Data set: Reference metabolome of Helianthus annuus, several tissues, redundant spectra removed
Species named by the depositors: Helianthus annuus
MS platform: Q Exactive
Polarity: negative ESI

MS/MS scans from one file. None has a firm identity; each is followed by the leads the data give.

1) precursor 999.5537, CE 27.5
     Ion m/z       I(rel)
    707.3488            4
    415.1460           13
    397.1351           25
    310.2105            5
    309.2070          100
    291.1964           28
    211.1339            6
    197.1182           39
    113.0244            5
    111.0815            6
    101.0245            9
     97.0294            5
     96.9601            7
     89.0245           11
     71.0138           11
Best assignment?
Small ions: 113.0244 C5H5O3-, 111.0815 C7H11O-, 101.0245 C4H5O3-, 89.0245 C3H5O3-, 71.0138 C3H3O2-.

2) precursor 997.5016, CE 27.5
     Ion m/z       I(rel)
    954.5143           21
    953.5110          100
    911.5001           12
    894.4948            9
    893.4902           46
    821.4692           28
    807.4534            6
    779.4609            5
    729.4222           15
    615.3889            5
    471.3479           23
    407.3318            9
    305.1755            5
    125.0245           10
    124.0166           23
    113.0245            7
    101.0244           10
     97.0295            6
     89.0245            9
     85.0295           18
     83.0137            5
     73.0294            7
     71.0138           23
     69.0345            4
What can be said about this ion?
C50H77O20-; most likely C50H78O20 as [M-H]-. No structure assigned.

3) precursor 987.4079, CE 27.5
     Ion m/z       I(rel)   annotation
    470.2111           10
    469.2076          100
    429.2126           29
    409.1868           32  C21H29O8-
    387.2027            7  C19H31O8-
    369.1917            8
    265.1442           60
    264.1362           22
    225.1494           30  C13H21O3-
    189.0921            8  C12H13O2-
    179.0560            4   C6H11O6-
    177.0920           24  C11H13O2-
    176.0843            9
    161.0454           11    C6H9O5-
    153.0921           21   C9H13O2-
    138.0686            8
    119.0349            5    C4H7O4-
    113.0244           19    C5H5O3-
    101.0244           17    C4H5O3-
     89.0245           11    C3H5O3-
     85.0295           10    C4H5O2-
     83.0139            5    C4H3O2-
     73.0295           15    C3H5O2-
     71.0138           30    C3H3O2-
What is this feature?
Tentative composition C46H67O23-.

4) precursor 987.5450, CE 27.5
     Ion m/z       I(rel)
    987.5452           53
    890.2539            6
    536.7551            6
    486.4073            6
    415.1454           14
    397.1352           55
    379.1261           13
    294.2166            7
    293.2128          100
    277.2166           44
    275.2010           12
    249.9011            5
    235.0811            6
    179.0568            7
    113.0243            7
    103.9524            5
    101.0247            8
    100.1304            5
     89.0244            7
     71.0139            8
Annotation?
Small ions: 113.0243 C5H5O3-, 101.0247 C4H5O3-, 89.0244 C3H5O3-, 71.0139 C3H3O2-.

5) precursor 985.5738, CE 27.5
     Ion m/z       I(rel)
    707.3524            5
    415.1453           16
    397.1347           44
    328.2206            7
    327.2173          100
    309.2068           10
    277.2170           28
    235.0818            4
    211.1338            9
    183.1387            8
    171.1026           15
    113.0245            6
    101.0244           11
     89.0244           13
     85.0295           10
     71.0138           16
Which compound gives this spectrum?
Small ions: 113.0245 C5H5O3-, 101.0244 C4H5O3-, 89.0244 C3H5O3-, 85.0295 C4H5O2-, 71.0138 C3H3O2-.

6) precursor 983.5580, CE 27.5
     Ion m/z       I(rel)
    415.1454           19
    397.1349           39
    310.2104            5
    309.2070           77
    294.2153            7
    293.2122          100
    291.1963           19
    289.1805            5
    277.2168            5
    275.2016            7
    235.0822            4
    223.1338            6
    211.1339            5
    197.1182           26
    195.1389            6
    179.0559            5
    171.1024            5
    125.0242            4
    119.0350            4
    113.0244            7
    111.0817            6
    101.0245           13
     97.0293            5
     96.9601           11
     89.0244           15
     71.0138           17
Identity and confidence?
Small ions: 113.0244 C5H5O3-, 111.0817 C7H11O-, 101.0245 C4H5O3-, 89.0244 C3H5O3-, 71.0138 C3H3O2-.

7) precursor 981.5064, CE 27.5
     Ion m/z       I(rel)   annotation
    938.5217            7
    937.5187           53 C49H77O17-
    896.5153            6
    895.5052           28
    878.5012            7
    877.4965           40 C47H73O15-
    806.4760           10
    805.4741           53
    791.4532            9
    787.4614            6
    763.4622           13
    713.4266           17
    599.3926           17
    581.3835            9
    564.3764            8
    563.3745           54  C36H51O5-
    456.3574           11
    455.3528          100
    191.0562            6   C7H11O6-
    125.0245           16    C6H5O3-
    124.0166           77   C6H4O3-•
    113.0245            6    C5H5O3-
    101.0242           14    C4H5O3-
     89.0244           15    C3H5O3-
     85.0295           22    C4H5O2-
     83.0139            7    C4H3O2-
     73.0295           10    C3H5O2-
     71.0139           25    C3H3O2-
Which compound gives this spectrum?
C50H77O19-; most likely C50H78O19 as [M-H]-. No structure assigned. Likely class: Prenol lipids.

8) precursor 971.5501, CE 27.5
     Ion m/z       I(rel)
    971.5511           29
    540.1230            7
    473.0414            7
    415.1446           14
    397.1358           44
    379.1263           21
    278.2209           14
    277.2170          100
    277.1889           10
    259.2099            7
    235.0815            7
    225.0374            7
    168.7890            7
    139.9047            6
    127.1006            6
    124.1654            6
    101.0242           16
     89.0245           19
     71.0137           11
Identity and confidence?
Small ions: 101.0242 C4H5O3-, 89.0245 C3H5O3-, 71.0137 C3H3O2-.

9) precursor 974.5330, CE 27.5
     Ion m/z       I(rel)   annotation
    675.3570            6
    589.2490            5
    415.1458           10 C15H27O13-
    397.1349           52
    379.1236           14 C25H17NO3-•
    277.2171           56
    235.0823            7   C9H15O7-
    227.1290           16  C12H19O4-
    210.1211            4
    209.1182          100  C12H17O3-
    179.0563            5   C6H11O6-
    125.0244            4    C6H5O3-
    113.0244            7    C5H5O3-
    101.0244           10    C4H5O3-
     89.0244           15    C3H5O3-
     88.0404           35   C3H6NO2-
     85.0296            5    C4H5O2-
     71.0138           15    C3H3O2-
What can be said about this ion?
Tentative composition C48H80NO19-.

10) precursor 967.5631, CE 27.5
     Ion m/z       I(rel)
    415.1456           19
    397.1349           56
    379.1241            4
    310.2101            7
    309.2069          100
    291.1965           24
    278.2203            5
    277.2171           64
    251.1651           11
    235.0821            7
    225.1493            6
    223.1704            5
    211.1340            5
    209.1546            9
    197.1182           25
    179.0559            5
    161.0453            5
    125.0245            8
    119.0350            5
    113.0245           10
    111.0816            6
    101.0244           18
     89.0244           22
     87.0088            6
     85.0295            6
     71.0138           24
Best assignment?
Small ions: 125.0245 C6H5O3-, 113.0245 C5H5O3-, 111.0816 C7H11O-, 101.0244 C4H5O3-, 89.0244 C3H5O3-, 87.0088 C3H3O3-, 85.0295 C4H5O2-, 71.0138 C3H3O2-.

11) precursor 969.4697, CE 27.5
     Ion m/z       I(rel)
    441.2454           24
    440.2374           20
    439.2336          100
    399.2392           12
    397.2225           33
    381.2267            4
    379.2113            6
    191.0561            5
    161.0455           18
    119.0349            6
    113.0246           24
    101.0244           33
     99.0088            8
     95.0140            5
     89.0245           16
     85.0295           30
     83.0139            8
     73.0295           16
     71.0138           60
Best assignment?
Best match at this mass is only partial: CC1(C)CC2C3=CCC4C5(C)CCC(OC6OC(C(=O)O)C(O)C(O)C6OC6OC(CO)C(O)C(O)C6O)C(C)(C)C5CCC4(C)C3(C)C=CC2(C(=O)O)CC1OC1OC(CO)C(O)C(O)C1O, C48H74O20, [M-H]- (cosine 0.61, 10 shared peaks). Small ions: 113.0246 C5H5O3-, 101.0244 C4H5O3-, 99.0088 C4H3O3-, 95.0140 C5H3O2-, 89.0245 C3H5O3-, 85.0295 C4H5O2-, 83.0139 C4H3O2-, 73.0295 C3H5O2-, 71.0138 C3H3O2-.

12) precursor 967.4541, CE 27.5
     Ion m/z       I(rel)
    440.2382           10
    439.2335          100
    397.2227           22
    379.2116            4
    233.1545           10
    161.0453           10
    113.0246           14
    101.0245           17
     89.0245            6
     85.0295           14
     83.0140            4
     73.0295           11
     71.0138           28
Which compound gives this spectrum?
Tentative composition C48H71O20-.

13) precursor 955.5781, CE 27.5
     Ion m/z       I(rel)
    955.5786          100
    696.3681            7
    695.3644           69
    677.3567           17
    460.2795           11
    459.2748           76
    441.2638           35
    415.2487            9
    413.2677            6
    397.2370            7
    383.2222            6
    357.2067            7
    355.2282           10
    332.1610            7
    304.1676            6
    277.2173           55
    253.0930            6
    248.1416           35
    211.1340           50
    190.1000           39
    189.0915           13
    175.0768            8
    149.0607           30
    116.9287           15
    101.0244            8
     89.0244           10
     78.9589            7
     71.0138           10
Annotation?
Small ions: 101.0244 C4H5O3-, 89.0244 C3H5O3-, 71.0138 C3H3O2-.

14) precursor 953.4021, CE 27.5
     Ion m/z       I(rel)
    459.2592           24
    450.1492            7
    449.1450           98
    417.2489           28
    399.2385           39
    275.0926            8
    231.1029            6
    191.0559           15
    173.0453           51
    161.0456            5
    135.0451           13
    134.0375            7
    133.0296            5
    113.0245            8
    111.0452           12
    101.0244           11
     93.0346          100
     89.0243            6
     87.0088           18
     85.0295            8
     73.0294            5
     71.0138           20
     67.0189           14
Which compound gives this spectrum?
Small ions: 113.0245 C5H5O3-, 111.0452 C6H7O2-, 101.0244 C4H5O3-, 93.0346 C6H5O-, 89.0243 C3H5O3-, 87.0088 C3H3O3-, 85.0295 C4H5O2-, 73.0294 C3H5O2-, 71.0138 C3H3O2-, 67.0189 C4H3O-.

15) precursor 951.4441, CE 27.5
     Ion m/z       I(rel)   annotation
    455.1025           10
    432.2324            8
    431.2284          100
    389.2181           38  C19H33O8-
    371.2077            7  C19H31O7-
    227.1649            7
    161.0456           16    C6H9O5-
    113.0245           17    C5H5O3-
    101.0244           27    C4H5O3-
     99.0087            5    C4H3O3-
     96.9601           15
     89.0244            6    C3H5O3-
     85.0295           20    C4H5O2-
     83.0139            6    C4H3O2-
     73.0294           14    C3H5O2-
     71.0138           38    C3H3O2-
Best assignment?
Ion formula C44H71O22-; adduct and structure open.

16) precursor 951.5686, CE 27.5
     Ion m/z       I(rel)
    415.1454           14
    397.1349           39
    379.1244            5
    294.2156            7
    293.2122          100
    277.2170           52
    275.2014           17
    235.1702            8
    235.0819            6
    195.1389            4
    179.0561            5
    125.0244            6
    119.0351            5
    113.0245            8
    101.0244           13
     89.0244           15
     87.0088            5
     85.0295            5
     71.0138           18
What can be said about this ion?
Small ions: 125.0244 C6H5O3-, 113.0245 C5H5O3-, 101.0244 C4H5O3-, 89.0244 C3H5O3-, 85.0295 C4H5O2-, 71.0138 C3H3O2-.

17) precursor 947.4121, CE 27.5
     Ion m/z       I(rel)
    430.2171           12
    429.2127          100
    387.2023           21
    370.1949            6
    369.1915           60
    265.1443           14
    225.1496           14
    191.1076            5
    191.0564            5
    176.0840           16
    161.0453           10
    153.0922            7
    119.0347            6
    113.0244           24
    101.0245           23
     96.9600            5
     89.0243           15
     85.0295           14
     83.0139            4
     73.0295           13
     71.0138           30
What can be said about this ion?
Tentative composition C44H67O22-.

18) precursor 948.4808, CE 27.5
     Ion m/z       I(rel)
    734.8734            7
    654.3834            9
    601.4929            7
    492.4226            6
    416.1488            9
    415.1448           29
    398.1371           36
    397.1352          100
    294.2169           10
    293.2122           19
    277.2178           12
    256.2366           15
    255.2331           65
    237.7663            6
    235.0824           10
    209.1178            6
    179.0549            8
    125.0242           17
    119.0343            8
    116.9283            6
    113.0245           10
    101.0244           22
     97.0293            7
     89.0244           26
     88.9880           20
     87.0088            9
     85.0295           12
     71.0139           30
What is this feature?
Small ions: 113.0245 C5H5O3-, 101.0244 C4H5O3-, 89.0244 C3H5O3-, 87.0088 C3H3O3-, 85.0295 C4H5O2-, 71.0139 C3H3O2-.

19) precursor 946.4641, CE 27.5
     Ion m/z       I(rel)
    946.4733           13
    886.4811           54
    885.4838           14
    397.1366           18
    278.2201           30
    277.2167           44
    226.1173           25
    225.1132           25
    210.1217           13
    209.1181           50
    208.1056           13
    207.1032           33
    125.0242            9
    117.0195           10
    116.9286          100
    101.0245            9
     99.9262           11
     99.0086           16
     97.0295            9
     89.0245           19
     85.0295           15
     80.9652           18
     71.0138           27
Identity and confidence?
Small ions: 117.0195 C4H5O4-, 101.0245 C4H5O3-, 99.0086 C4H3O3-, 97.0295 C5H5O2-, 89.0245 C3H5O3-, 85.0295 C4H5O2-, 71.0138 C3H3O2-.
